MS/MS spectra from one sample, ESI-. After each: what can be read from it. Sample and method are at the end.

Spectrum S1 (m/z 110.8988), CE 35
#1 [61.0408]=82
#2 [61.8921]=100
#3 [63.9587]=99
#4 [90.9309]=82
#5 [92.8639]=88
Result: Likely inorganic or metal-containing ion. (p = 0.65) The spectrum may be mixed. tR 17.6 min.

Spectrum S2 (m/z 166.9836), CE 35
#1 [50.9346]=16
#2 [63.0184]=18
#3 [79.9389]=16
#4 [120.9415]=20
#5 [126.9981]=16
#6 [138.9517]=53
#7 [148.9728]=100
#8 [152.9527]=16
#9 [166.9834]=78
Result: Likely inorganic or metal-containing ion. This scan alone may not settle the call. (p = 0.78). tR 17.6 min.

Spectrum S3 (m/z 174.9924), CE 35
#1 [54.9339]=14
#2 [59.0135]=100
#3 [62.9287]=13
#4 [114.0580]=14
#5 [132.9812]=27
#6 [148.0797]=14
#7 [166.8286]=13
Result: Precursor loses C2H2O to 132.9812. tR 17.6 min.

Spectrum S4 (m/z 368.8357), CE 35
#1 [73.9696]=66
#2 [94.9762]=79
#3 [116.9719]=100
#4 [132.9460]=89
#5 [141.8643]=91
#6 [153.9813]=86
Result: Likely inorganic or metal-containing ion. (p = 0.65). tR 17.6 min.

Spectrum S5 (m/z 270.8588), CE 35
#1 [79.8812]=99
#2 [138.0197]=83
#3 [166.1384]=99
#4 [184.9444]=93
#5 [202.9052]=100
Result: Likely inorganic or metal-containing ion. (p = 0.65). tR 17.6 min.

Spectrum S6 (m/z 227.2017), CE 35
#1 [59.0135]=100 = C2H3O2-
#2 [60.0767]=5
#3 [72.0953]=4
#4 [83.9571]=5
#5 [90.9905]=5
#6 [113.9424]=6
#7 [115.9859]=5
#8 [148.9726]=13
#9 [166.9831]=26
#10 [172.1028]=4
#11 [227.2011]=29 = C14H27O2- precursor
Result: Ion C14H27O2-, likely [M-H]- of C14H28O2; structure open. This scan alone may not settle the call. (p = 0.74) The spectrum may be mixed. tR 17.6 min.
Structure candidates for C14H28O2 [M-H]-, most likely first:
- Dodecyl acetate, CCCCCCCCCCCCOC(C)=O, p=22%
- something else, p=78%

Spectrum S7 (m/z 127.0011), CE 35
#1 [51.0194]=24
#2 [59.0134]=100 = C2H3O2- loss of CHNaO2
#3 [59.9961]=21
#4 [83.9317]=23
#5 [94.8957]=20
Result: Tentative composition C3H4NaO4-. Another ion of the same compound would help confirm this. (p = 0.77). tR 17.6 min.

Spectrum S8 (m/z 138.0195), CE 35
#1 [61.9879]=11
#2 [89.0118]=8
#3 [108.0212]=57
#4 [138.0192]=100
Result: Ion formula C6H4NO3-; adduct and structure open. tR 17.6 min.

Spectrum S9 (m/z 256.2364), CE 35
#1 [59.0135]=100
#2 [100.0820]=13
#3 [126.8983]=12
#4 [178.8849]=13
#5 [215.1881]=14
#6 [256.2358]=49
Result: Ion C16H31O2-, likely [M-H]- of C16H32O2; structure open. The selected precursor is its M+1 isotope peak. (p = 0.72). tR 17.6 min.

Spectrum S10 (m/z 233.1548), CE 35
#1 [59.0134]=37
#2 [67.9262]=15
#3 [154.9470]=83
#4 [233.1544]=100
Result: Tentative composition C15H21O2-. tR 17.5 min.

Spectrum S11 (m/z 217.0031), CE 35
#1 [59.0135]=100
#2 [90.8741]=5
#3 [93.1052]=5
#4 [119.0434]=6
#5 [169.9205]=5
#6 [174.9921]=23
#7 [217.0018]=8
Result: Precursor loses C2H2O to 174.9921. Formula candidates: C4H11O6P2- 0.15. tR 17.6 min.

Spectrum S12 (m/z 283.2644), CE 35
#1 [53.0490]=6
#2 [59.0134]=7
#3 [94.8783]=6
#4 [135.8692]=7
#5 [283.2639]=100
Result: Ion C18H35O2-, likely [M-H]- of C18H36O2; structure open. tR 17.6 min.

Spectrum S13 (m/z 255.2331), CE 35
#1 [59.0135]=100 = C2H3O2-
#2 [111.0968]=3
#3 [156.9904]=5
#4 [189.8728]=2
#5 [255.2324]=59 = C16H31O2- precursor
Result: Ion C16H31O2-, likely [M-H]- of C16H32O2; structure open. (p = 0.77). tR 17.6 min.
Structure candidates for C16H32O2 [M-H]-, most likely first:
- Tetradecyl acetate, CCCCCCCCCCCCCCOC(C)=O, p=25%
- tetradecan-2-yl acetate, CCCCCCCCCCCCC(C)OC(C)=O, p=3%
- something else, p=72%

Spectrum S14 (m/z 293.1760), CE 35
#1 [52.8999]=21
#2 [54.9664]=20
#3 [59.9056]=19
#4 [96.9691]=29
#5 [153.8428]=19
#6 [177.0719]=20
#7 [212.7623]=24
#8 [220.1464]=53 = C14H20O2-•
#9 [221.1541]=100 = C14H21O2- loss of C3H4O2
#10 [236.1051]=56 = C13H16O4-•
Result: Ion formula C17H25O4-; adduct and structure open. This scan alone may not settle the call. (p = 0.97). tR 17.6 min.

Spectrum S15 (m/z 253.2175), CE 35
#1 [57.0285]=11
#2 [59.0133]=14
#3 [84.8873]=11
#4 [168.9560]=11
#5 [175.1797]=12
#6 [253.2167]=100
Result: Tentative composition C16H29O2-. tR 17.6 min.

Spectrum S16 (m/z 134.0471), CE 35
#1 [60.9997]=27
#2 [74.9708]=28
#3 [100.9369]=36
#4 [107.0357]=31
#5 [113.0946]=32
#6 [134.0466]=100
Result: Ion formula C5H4N5-; adduct and structure open. This scan alone may not settle the call. tR 17.6 min.

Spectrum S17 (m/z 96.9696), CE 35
#1 [60.9928]=100 = CHO3- loss of HCl
#2 [71.0455]=8
#3 [75.9399]=8
#4 [78.9587]=45 = CClO2- loss of H2O
Result: Ion CH2ClO3-, likely [M-H]- of CH3ClO3; structure open. This scan alone may not settle the call. (p = 0.81). tR 17.6 min.
Structure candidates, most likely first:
- chloromethanetriol, OC(O)(O)Cl as [M-H]-, p=28%
- Carbonic acid, O=C(O)O as [M+Cl]-, p=5%
- dihydroxymethyl hypochlorite, OC(O)OCl as [M-H]-, p=3%
- something else, p=64%

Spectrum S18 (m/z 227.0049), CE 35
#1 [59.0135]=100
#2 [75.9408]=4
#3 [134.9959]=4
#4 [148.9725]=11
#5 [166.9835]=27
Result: Precursor loses C2H4O2 to 166.9835. Formula candidates: C8H8N2O2PS- 0.08. tR 17.6 min.

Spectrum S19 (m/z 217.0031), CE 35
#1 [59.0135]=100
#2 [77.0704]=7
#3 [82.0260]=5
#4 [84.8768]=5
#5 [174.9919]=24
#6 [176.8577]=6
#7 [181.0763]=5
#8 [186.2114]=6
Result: Precursor loses C2H2O to 174.9919. Formula candidates: C4H11O6P2- 0.11. tR 17.6 min.

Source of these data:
Sample origin: Vibrio cholerae
Instrument: Thermo Fusion Orbitrap
This injection: strain: N16961 background; material: bacterial cells; method: hilic neg; factor: mutanat; sample source: Bacterial origin
Data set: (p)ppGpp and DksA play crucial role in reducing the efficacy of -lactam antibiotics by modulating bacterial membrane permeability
